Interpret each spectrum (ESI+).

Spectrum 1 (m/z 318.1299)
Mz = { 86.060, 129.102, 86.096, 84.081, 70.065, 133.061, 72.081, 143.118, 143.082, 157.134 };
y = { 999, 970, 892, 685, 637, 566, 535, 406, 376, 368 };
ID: Assigned ions: 129.102 C6H13N2O+, 86.096 C5H12N+, 86.060 C4H8NO+, 84.081 C5H10N+. Tentative composition C12H20N3O7+. Retention 0.7 min.

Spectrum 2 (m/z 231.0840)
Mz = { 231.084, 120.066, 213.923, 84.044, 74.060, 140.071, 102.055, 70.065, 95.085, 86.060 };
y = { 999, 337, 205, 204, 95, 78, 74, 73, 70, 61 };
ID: Small ions: 120.066 C4H10NO3+, 84.044 C4H6NO+, 74.060 C3H8NO+. No confident formula. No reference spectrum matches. Retention 1.1 min.

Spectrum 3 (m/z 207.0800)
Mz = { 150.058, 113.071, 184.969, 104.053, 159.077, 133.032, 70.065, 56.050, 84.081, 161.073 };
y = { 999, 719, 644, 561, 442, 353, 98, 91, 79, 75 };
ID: Neutral losses: CH4S to 159.077. [M+H]+ of C7H14N2O3S; probably Glycylmethionine, CSCCC(NC(=O)CN)C(=O)O or a near isomer. Class: Carboxylic acids and derivatives. Retention 1.3 min.
Possible structures for C7H14N2O3S [M+H]+ (probability): 81% Glycylmethionine, CSCCC(NC(=O)CN)C(=O)O | 19% something else

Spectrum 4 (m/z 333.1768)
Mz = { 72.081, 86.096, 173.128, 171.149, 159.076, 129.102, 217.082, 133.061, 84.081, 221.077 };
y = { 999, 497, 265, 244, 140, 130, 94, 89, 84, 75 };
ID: [M+H]+ of C13H24N4O6; a weak lead is Ser-Gln-Val, CC(C)C(NC(=O)C(CCC(N)=O)NC(=O)C(N)CO)C(=O)O or something close to it. This scan alone may not settle the call. Retention 1.7 min.
Possible structures for C13H24N4O6 [M+H]+ (probability): 60% Ser-Gln-Val, CC(C)C(NC(=O)C(CCC(N)=O)NC(=O)C(N)CO)C(=O)O | 40% something else

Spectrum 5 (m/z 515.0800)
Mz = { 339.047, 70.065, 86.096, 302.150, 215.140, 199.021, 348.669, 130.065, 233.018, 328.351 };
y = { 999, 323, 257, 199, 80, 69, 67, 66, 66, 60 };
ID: Neutral losses: C6H8O6 to 339.047. Small ions: 86.096 C5H12N+, 70.065 C4H8N+. No confident formula. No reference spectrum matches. Retention 3.7 min.

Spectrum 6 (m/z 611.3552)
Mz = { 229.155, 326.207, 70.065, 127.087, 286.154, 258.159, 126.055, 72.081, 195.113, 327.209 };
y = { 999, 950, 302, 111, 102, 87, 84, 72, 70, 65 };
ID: Small ions: 127.087 C6H11N2O+, 126.055 C6H8NO2+, 70.065 C4H8N+. Formula candidates: C32H47N6O6+, score 0.14. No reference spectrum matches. Retention 3.8 min.

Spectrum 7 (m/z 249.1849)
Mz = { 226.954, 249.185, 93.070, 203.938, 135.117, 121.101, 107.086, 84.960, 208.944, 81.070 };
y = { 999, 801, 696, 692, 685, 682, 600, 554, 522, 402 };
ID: Peaks explained: 135.117 C10H15+, 121.101 C9H13+, 107.086 C8H11+, 93.070 C7H9+. Tentative composition C16H25O2+. Retention 6.1 min.

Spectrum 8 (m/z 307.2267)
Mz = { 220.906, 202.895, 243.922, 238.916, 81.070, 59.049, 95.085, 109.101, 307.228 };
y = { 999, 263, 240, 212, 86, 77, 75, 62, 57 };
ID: The ion is C19H31O3+. This scan alone may not settle the call. Much of the strong signal is not assigned to this ion. Retention 6.2 min.

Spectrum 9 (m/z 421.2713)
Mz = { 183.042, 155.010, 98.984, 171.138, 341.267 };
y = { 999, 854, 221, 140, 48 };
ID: Fragment formulas: 183.042 C5H12O5P+, 171.138 C10H19O2+, 155.010 C3H8O5P+, 98.984 H4O4P+. Tentative composition C21H42O6P+. Retention 6.6 min.

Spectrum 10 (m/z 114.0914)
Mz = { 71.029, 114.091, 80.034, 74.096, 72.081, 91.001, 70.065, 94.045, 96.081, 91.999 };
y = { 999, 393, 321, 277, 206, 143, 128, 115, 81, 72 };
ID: Neutral losses: C2H2O to 72.081. The ion is C6H12NO+. Much of the strong signal is not assigned to this ion. Retention 7.1 min.

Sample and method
Study organism: Mammalia
Instrument: Q Exactive
Method: LC-MS/MS, Q Exactive, DDA
Extract: 50% methanol
Material: in vitro digested food
Dataset: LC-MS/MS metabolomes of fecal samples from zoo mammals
